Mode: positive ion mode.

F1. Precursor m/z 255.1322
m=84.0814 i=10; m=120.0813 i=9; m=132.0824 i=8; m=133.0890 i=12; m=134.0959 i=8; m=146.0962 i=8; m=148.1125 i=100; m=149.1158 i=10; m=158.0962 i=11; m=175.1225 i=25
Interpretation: Ion formula probably C10H20N2NaO4+. This ion alone may not settle the call. Much of the strong signal is not assigned to this ion. Retention time: 44 s.

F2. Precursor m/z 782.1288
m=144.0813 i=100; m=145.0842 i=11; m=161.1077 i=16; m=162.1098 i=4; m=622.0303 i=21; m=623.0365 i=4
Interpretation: Small ions: 161.1077 C10H13N2+, 144.0813 C10H10N+. Retention time: 75 s.

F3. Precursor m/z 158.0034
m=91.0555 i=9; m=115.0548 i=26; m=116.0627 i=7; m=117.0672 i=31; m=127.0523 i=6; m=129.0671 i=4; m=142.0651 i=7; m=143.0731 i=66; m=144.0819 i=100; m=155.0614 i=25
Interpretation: Unassigned. Retention time: 79 s.

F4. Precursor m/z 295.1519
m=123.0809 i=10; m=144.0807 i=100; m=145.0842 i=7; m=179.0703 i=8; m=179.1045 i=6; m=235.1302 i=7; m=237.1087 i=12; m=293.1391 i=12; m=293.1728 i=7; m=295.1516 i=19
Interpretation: Small ions: 144.0807 C10H10N+. Retention time: 101 s.

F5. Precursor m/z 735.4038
m=141.1033 i=7 <C7H13N2O+>; m=169.0974 i=11 <C8H13N2O2+>; m=266.1505 i=8 <C13H20N3O3+>; m=274.1394 i=14; m=337.2250 i=11 <C17H29N4O3+>; m=365.2197 i=11; m=371.1938 i=100; m=372.1954 i=24; m=664.3691 i=5 <C31H50N7O9+>; m=735.4086 i=20 <precursor>
Interpretation: Likely formula C34H54N8O10 ([M+H]+, ion C34H55N8O10+). This scan alone may not settle the call. Retention time: 194 s.
Candidates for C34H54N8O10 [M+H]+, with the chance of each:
- CC(N)C(=O)N1CCCC1C(=O)N1CCCC1C(=O)NC(C(=O)N1CCCC1C(=O)N1CCCC1C(=O)NC(C)C(=O)NC(CO)C(=O)O)C(C)C (in silico) 10%
- something else 90%

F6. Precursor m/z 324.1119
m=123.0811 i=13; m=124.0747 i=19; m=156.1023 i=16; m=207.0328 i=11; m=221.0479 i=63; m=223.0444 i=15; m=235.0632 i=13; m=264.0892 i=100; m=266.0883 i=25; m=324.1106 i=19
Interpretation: Small ions: 156.1023 C8H14NO2+. Retention time: 202 s.

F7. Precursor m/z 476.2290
m=145.0272 i=4; m=177.0543 i=12 <C10H9O3+>; m=221.0814 i=100 <C12H13O4+>; m=222.0865 i=18; m=417.1560 i=7 <C22H25O8+>
Interpretation: Ion formula probably C25H34NO8+. Retention time: 206 s.

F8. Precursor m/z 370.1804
m=117.0341 i=14 <C8H5O+>; m=145.0289 i=76 <C9H5O2+>; m=146.0336 i=9; m=177.0543 i=73 <C10H9O3+>; m=177.0910 i=10 <C11H13O2+>; m=178.0594 i=10; m=195.1013 i=8; m=209.0790 i=13; m=242.0482 i=100 <C10H12NO4S+>; m=370.1775 i=27 <precursor>
Interpretation: Ion formula probably C17H28N3O4S+. Retention time: 206 s.

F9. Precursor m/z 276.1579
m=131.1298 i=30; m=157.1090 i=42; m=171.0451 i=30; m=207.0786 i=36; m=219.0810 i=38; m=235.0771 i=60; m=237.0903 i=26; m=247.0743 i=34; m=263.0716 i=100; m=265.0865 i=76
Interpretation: Small ions: 157.1090 C6H13N4O+, 131.1298 C5H15N4+. Retention time: 213 s.

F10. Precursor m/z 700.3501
m=201.1237 i=15 <C9H17N2O3+>; m=229.1213 i=11 <C13H15N3O+•>; m=229.1545 i=100 <C11H21N2O3+>; m=230.1589 i=16; m=244.0952 i=9 <C10H10N7O+>; m=244.1304 i=7; m=286.1456 i=7 <C17H20NO3+>; m=343.1620 i=10; m=444.2056 i=10 <C13H30N7O10+>; m=472.2010 i=20 <C14H30N7O11+>
Interpretation: Ion formula probably C30H50N7O12+. Retention time: 220 s.

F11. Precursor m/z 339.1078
m=117.0338 i=6 <C8H5O+>; m=123.0816 i=8; m=145.0287 i=72 <C9H5O2+>; m=146.0326 i=9; m=177.0545 i=100 <C10H9O3+>; m=181.0848 i=14; m=183.0626 i=19; m=209.0784 i=22; m=291.1568 i=6; m=337.1660 i=12
Interpretation: Ion formula probably C16H19O8+. This spectrum alone may not be enough to confirm it. Retention time: 231 s.

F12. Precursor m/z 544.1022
m=229.1558 i=6; m=267.1188 i=4; m=442.1572 i=3; m=464.1456 i=100 <C22H24ClN5NaO3+>; m=465.1499 i=21; m=466.1436 i=37; m=467.1522 i=6; m=544.1052 i=6 <precursor>
Interpretation: Likely formula C22H24ClN5O6S ([M+Na]+, ion C22H24ClN5NaO6S+). This ion alone may not settle the call. Retention time: 237 s.

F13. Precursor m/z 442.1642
m=163.0506 i=44 <C8H7N2O2+>; m=164.0531 i=4; m=191.0818 i=100 <C10H11N2O2+>; m=192.0838 i=8; m=442.1639 i=31 <precursor>
Interpretation: Tentatively O=c1[nH]c2cc(O)ccc2n1CCCN1CCC(n2c(=O)[nH]c3cc(Cl)ccc32)CC1 or a related isomer (C22H24ClN5O3, [M+H]+). Retention time: 239 s.
Candidates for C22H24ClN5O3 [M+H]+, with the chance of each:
- O=c1[nH]c2cc(O)ccc2n1CCCN1CCC(n2c(=O)[nH]c3cc(Cl)ccc32)CC1 39%
- O=c1[nH]c2ccc(O)cc2n1CCCN1CCC(n2c(=O)[nH]c3cc(Cl)ccc32)CC1 21%
- O=c1[nH]c2cccc(O)c2n1CCCN1CCC(n2c(=O)[nH]c3cc(Cl)ccc32)CC1 10%
- something else 30%

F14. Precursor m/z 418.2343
m=123.0427 i=11; m=123.0814 i=11; m=139.0102 i=11; m=180.1026 i=10 <C10H14NO2+>; m=197.0765 i=9; m=256.1215 i=10; m=293.1501 i=18 <C15H21N2O4+>; m=294.1589 i=100 <C15H22N2O4+•>; m=295.1650 i=12; m=418.2308 i=15 <precursor>
Interpretation: Ion formula probably C22H32N3O5+. This ion alone may not settle the call. Retention time: 244 s.

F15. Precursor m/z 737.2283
m=175.0396 i=13 <C10H7O3+>; m=207.0656 i=100 <C11H11O4+>; m=208.0691 i=12; m=351.1092 i=6 <C17H19O8+>; m=369.1182 i=10 <C17H21O9+>
Interpretation: Likely formula C34H42O19 ([M+H-H2O]+, ion C34H41O18+). Retention time: 269 s.
Candidates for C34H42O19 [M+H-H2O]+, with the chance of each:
- 1,2-Disinapoylgentiobiose, COc1cc(C=CC(=O)OC2OC(COC3OC(CO)C(O)C(O)C3O)C(O)C(O)C2OC(=O)C=Cc2cc(OC)c(O)c(OC)c2)cc(OC)c1O 6%
- 3',6-Disinapoylsucrose, COc1cc(C=CC(=O)OCC2OC(OC3(CO)OC(CO)C(O)C3OC(=O)C=Cc3cc(OC)c(O)c(OC)c3)C(O)C(O)C2O)cc(OC)c1O 6%
- COc1cc(C=CC(=O)OCC2OC(CO)(OC3OC(CO)C(O)C(OC(=O)C=Cc4cc(OC)c(O)c(OC)c4)C3O)C(O)C2O)cc(OC)c1O 3%
- something else 85%

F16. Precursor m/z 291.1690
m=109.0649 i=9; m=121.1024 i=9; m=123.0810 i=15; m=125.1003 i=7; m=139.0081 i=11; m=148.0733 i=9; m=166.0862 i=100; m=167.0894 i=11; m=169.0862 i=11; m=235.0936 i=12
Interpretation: Small ions: 109.0649 C7H9O+. Retention time: 280 s.

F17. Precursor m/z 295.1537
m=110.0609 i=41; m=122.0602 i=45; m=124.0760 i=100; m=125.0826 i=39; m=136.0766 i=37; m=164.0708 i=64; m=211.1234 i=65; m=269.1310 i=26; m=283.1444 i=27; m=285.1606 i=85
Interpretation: Small ions: 136.0766 C8H10NO+, 125.0826 C5H9N4+, 124.0760 C7H10NO+, 122.0602 C7H8NO+, 110.0609 C6H8NO+. Commonly read as 136.0766 (tyrosine immonium), though other structures fit. Retention time: 281 s.

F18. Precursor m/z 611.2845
m=295.1485 i=6 <C23H19+>; m=321.1606 i=10 <C20H21N2O2+>; m=323.1429 i=8 <C24H19O+>; m=365.1484 i=100 <C19H22N2NaO4+>; m=366.1493 i=16; m=367.1587 i=8 <C14H24N4NaO6+>; m=488.2170 i=10 <C26H31N3NaO5+>; m=490.2289 i=10; m=609.2758 i=7; m=611.2866 i=23 <precursor>
Interpretation: Tentatively C=CC1=C(C)C(CC2=NC(=Cc3[nH]c(CC4NC(=O)C(C)=C4CC)c(C)c3CCC(=O)O)C(CCC(=O)O)=C2C)NC1=O (C33H40N4O6, [M+Na]+). This ion alone may not settle the call. Retention time: 283 s.

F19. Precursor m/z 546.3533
m=110.0690 i=20; m=123.0418 i=20; m=156.0766 i=100 <C6H10N3O2+>; m=195.1017 i=21; m=197.0789 i=23; m=267.1226 i=25 <C14H19O5+>; m=492.3238 i=34 <C30H42N3O3+>; m=510.3334 i=41 <C30H44N3O4+>; m=528.3418 i=25; m=546.3541 i=86 <precursor>
Interpretation: Tentatively His-CA, CC(CCC(=O)NC(Cc1cnc[nH]1)C(=O)O)C1CCC2C3C(O)CC4CC(O)CCC4(C)C3CC(O)C12C or a related isomer (C30H47N3O6, [M+H]+). Class: Steroids and steroid derivatives. Retention time: 289 s.
Candidates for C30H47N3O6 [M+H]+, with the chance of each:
- His-CA, CC(CCC(=O)NC(Cc1cnc[nH]1)C(=O)O)C1CCC2C3C(O)CC4CC(O)CCC4(C)C3CC(O)C12C 15%
- something else 85%

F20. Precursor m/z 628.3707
m=123.0406 i=14; m=137.0571 i=14; m=209.0792 i=20; m=319.2383 i=15 <C19H31N2O2+>; m=337.2539 i=48 <C24H33O+>; m=338.2578 i=17; m=412.2826 i=100 <C21H38N3O5+>; m=413.2859 i=28; m=430.2939 i=27; m=625.0367 i=29
Interpretation: Ion formula probably C33H50N5O7+. This ion alone may not settle the call. Retention time: 299 s.

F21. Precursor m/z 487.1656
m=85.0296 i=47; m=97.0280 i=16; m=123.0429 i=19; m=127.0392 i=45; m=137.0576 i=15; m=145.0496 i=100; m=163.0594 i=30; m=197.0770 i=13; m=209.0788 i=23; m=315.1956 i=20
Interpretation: Ion formula C18H31O15+; adduct and structure open. Retention time: 314 s.

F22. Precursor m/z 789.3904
m=85.0293 i=15 <C4H5O2+>; m=129.0544 i=60 <C6H9O3+>; m=145.0515 i=11; m=147.0657 i=100 <C6H11O4+>; m=163.0622 i=9; m=197.0794 i=11; m=209.0786 i=11; m=255.0865 i=11 <C12H15O6+>; m=273.0965 i=9 <C12H17O7+>; m=309.1174 i=26
Interpretation: Likely Dulcoside a, C=C1CC23CCC4C(C)(C(=O)OC5OC(CO)C(O)C(O)C5O)CCCC4(C)C2CCC1(OC1OC(CO)C(O)C(O)C1OC1OC(C)C(O)C(O)C1O)C3 or a close isomer (C38H60O17, [M+H]+). Retention time: 319 s.
Candidates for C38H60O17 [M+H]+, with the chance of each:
- Dulcoside a, C=C1CC23CCC4C(C)(C(=O)OC5OC(CO)C(O)C(O)C5O)CCCC4(C)C2CCC1(OC1OC(CO)C(O)C(O)C1OC1OC(C)C(O)C(O)C1O)C3 37%
- C=C1CC23CCC4C(C)(C(=O)O)CCCC4(C)C2CCC1(OC1OC(CO)C(O)C(OC2OC(CO)C(O)C(O)C2O)C1OC1OC(C)C(O)C(O)C1O)C3 7%
- something else 56%

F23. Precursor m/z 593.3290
m=123.0415 i=7; m=137.0592 i=5; m=271.1186 i=4 <C13H19O6+>; m=323.1512 i=4; m=329.1560 i=5; m=343.1675 i=8; m=344.1678 i=4; m=355.2641 i=4 <C24H35O2+>; m=591.3002 i=4; m=593.3298 i=100 <precursor>
Interpretation: Ion formula C30H50NaO10+; adduct and structure open. Class: Steroids and steroid derivatives. This ion alone may not settle the call. Retention time: 319 s.

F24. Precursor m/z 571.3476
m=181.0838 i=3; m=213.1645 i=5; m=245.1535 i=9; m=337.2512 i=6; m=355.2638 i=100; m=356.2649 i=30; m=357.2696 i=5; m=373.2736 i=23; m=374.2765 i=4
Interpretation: Ion formula C30H51O10+; adduct and structure open. Much of the strong signal is not assigned to this ion. Retention time: 320 s.

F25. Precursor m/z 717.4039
m=123.0425 i=16; m=137.0576 i=7; m=145.0497 i=8 <C6H9O4+>; m=163.0611 i=9 <C6H11O5+>; m=181.0833 i=8; m=197.0788 i=11; m=209.0811 i=11; m=329.1548 i=7 <C23H21O2+>; m=357.2783 i=100 <C24H37O2+>; m=358.2810 i=24
Interpretation: Likely formula C36H60O14 ([M+H]+, ion C36H61O14+). Class: Steroids and steroid derivatives. This scan alone may not settle the call. Retention time: 335 s.

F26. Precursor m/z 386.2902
m=81.0712 i=29; m=95.0860 i=84 <C7H11+>; m=109.1018 i=77 <C8H13+>; m=123.0824 i=20; m=123.1165 i=20 <C9H15+>; m=144.1029 i=26 <C7H14NO2+>; m=165.1635 i=34 <C12H21+>; m=183.0625 i=18; m=183.1750 i=54 <C12H23O+>; m=386.2906 i=100 <precursor>
Interpretation: Likely formula C21H39NO5 ([M+H]+, ion C21H40NO5+). Retention time: 355 s.

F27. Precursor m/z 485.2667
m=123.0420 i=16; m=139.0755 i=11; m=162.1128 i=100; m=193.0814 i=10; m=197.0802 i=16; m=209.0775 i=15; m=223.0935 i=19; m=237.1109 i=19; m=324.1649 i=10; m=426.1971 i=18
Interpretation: Small ions: 162.1128 C7H16NO3+. Retention time: 360 s.

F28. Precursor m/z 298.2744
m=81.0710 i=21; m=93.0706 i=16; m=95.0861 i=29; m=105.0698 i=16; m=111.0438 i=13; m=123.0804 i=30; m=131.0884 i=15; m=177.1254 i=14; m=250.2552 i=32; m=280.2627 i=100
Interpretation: Ion formula C18H36NO2+; adduct and structure open. Retention time: 382 s.

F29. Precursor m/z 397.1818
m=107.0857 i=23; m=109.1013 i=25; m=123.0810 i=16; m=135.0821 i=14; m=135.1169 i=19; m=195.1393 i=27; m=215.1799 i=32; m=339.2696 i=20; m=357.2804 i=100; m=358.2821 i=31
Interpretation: Small ions: 135.1169 C10H15+, 109.1013 C8H13+, 107.0857 C8H11+. Retention time: 388 s.

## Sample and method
Organism listed for the study: Homo sapiens
MS platform: maXis
Extract: ethanol
Method: C18 RP-UHPLC, positive polarity, Bruker maXis Impact
Study: CIAO C18-LC-MS/MS Positive Polarity
